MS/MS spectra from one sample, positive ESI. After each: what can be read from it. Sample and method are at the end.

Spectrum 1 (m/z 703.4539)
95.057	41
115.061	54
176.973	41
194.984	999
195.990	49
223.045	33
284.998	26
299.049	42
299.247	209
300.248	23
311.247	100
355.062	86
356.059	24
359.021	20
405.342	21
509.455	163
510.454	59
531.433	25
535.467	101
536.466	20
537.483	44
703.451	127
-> Best ion formula, uncertain: C35H69NaO10P+. RT = 7.0 min

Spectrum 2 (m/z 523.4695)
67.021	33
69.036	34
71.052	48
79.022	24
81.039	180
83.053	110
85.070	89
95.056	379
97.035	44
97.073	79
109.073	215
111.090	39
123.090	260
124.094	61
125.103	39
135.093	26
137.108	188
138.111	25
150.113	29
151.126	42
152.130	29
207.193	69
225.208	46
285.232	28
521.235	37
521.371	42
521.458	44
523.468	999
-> Small ions: 150.113 C6H16NO3+, 137.108 C8H13N2+. No formula scored well. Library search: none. RT = 6.9 min

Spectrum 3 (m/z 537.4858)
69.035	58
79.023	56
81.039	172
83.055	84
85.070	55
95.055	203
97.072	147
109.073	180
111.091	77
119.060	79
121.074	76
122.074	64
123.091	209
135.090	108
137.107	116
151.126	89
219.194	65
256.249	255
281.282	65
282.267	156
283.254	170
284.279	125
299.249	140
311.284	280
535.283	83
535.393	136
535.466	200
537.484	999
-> Small ions: 137.107 C8H13N2+, 123.091 C7H11N2+, 119.060 C7H7N2+. No formula scored well. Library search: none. RT = 7.0 min

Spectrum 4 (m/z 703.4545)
97.072	28
111.089	24
115.060	49
120.939	20
123.092	20
137.106	25
176.971	29
194.984	999
195.987	45
223.050	21
284.998	22
299.246	258
300.248	33
311.247	77
355.059	43
407.354	20
509.454	177	C30H62NaO4+ loss of C5H7O6P
510.457	94
531.435	29
535.469	157	C32H64NaO4+ loss of C3H5O6P
536.477	35
537.486	42	C32H66NaO4+ loss of C3H3O6P
603.539	30
703.456	148	C35H69NaO10P+ (precursor)
-> Best ion formula, uncertain: C35H69NaO10P+. RT = 7.0 min

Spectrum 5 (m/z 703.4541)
167.034	44	C8H7O4+
194.984	999
195.988	44
223.048	239
225.026	94
266.985	46
281.038	89
284.997	147	C5H11NaO10P+
297.070	41
299.051	268	C7H17NaO9P+
299.248	223
300.053	62
311.246	77
341.010	85
355.062	487
356.061	134
357.058	97
359.020	198
360.021	90
361.020	40
371.093	92
429.082	112
509.452	194
510.457	63
531.433	40
535.470	94	C32H64NaO4+ loss of C3H5O6P
537.485	51	C32H66NaO4+ loss of C3H3O6P
703.453	138	C35H69NaO10P+ (precursor)
-> Best ion formula, uncertain: C35H69NaO10P+. RT = 6.9 min

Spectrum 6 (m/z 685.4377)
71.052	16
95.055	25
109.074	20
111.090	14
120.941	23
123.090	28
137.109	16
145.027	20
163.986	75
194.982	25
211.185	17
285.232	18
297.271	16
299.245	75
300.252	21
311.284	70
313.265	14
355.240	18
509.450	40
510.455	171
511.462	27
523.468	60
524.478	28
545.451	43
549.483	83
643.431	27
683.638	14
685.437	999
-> Composition C42H63NaO4P+; not identified further. This ion alone may not settle the call. RT = 7.0 min

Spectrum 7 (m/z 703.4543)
149.021	40
167.035	59
194.984	999
195.987	37
223.047	133
225.026	84
281.040	57
284.998	173	C5H11NaO10P+
299.050	204
299.247	188
300.051	61
301.047	38
311.247	95
341.010	49
355.061	389
356.060	114
357.058	72
359.020	190
360.020	39
361.019	38
371.093	89
372.093	39
429.086	69
509.453	208	C30H62NaO4+ loss of C5H7O6P
510.457	71
535.468	95	C32H64NaO4+ loss of C3H5O6P
537.485	40
703.454	111	C35H69NaO10P+ (precursor)
-> Best ion formula, uncertain: C35H69NaO10P+. RT = 6.9 min

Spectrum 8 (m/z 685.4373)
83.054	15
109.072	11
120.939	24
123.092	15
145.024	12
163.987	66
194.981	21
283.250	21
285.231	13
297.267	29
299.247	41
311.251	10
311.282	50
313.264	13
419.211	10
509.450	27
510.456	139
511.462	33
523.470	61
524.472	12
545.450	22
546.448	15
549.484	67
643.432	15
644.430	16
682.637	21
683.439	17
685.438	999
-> Composition C42H63NaO4P+; not identified further. This ion alone may not settle the call. RT = 7.0 min

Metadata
Sample origin: Staphylococcus sp.
Mass spectrometer: impact HD
Medium: TSB
Material: culture extract of skin isolate
Setting: human skin isolate
Extract: SPE HLB, 100% MeOH elution
Data set: Human Skin Microbiome Isolates
MassIVE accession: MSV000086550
